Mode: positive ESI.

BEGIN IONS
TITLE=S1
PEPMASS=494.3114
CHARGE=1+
57.0705 10 C4H9+
62.9321 3
74.0970 100 C4H12N+
136.8471 3
181.9076 3
218.1233 17
303.3154 4
END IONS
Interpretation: Tentative composition C27H44NO7+. This ion alone may not settle the call. (p = 0.79). tR 8.4 min.

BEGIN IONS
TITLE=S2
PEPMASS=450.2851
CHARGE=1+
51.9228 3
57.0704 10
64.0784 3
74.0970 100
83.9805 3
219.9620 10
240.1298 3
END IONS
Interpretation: Candidate ion formulas, none certain: C25H40NO6+ (score 0.59, explains 57%). Under C25H40NO6+: assigned ions: 74.0970 C4H12N+, 57.0704 C4H9+. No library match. tR 8.4 min.

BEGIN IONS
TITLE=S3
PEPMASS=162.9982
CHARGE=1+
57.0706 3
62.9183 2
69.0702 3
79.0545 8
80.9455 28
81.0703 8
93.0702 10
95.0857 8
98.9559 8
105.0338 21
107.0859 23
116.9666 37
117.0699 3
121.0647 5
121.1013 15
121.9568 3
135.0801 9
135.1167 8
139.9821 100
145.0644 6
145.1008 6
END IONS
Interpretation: Likely inorganic or metal-containing ion. This scan alone may not settle the call. (p = 0.78). tR 8.5 min.

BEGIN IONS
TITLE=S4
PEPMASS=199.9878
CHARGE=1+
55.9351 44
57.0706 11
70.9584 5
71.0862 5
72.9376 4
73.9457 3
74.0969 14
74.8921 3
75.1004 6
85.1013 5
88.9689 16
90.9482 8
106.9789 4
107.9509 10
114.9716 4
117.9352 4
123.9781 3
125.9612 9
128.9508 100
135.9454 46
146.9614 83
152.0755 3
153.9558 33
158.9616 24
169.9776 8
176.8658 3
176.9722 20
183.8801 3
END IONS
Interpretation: Likely inorganic or metal-containing ion. (p = 0.80). tR 8.5 min.

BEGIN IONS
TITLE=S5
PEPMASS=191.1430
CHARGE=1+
67.0548 1 C5H7+ loss of C8H12O
81.0705 9 C6H9+ loss of C7H10O
83.0496 3 C5H7O+ loss of C8H12
93.0702 4 C7H9+ loss of C6H10O
95.0861 3 C7H11+ loss of C6H8O
98.9559 2
102.8877 1
103.0549 2 C8H7+ loss of C5H12O
105.0701 4 C8H9+ loss of C5H10O
107.0855 6 C8H11+ loss of C5H8O
116.9664 6
117.0699 3 C9H9+ loss of C4H10O
119.0856 3 C9H11+ loss of C4H8O
121.0652 10 C8H9O+ loss of C5H10
121.1016 4 C9H13+ loss of C4H6O
131.0854 4 C10H11+ loss of C3H8O
133.1012 5 C10H13+ loss of C3H6O
135.0804 11 C9H11O+ loss of C4H8
138.8513 1
139.9819 12
144.9614 2
145.0644 2
145.1013 8 C11H13+ loss of C2H6O
148.0881 2 C10H12O+•
149.0960 4 C10H13O+ loss of C3H6
149.9403 3
154.9692 3
163.0754 4
163.1118 2 C11H15O+ loss of C2H4
167.9508 2
167.9769 14
168.9406 2
171.0097 2
173.0957 11
173.1324 6 C13H17+ loss of H2O
191.1430 100 C13H19O+ precursor
END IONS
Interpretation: Ion formula C13H19O+; adduct and structure open. (p = 0.98). tR 8.5 min.

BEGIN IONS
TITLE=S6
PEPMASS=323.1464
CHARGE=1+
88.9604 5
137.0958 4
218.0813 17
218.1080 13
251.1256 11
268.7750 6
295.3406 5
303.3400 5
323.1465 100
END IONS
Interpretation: Tentative composition C15H24NaO6+. This scan alone may not settle the call. tR 8.5 min.

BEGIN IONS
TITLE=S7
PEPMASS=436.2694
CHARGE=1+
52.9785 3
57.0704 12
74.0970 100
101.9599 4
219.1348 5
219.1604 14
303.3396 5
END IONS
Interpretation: By mass alone: 74.0970 C4H12N+, 57.0704 C4H9+. No formula scored well. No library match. tR 8.5 min.

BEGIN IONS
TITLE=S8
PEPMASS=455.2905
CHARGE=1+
71.0861 3
74.0970 4 C4H12N+
85.0654 4
88.1126 8 C5H14N+
100.0762 3
111.0442 3
128.0708 10 C6H10NO2+
147.0802 5 C10H11O+
170.1539 46 C10H20NO+
198.1488 100 C11H20NO2+
215.1754 16 C11H23N2O2+
220.0131 2
241.1221 29 C16H17O2+
END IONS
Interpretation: Tentative composition C27H39N2O4+. (p = 0.85). tR 8.5 min.

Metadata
Source given for the study: environmental samples
Acquired on: Q Exactive
Preparation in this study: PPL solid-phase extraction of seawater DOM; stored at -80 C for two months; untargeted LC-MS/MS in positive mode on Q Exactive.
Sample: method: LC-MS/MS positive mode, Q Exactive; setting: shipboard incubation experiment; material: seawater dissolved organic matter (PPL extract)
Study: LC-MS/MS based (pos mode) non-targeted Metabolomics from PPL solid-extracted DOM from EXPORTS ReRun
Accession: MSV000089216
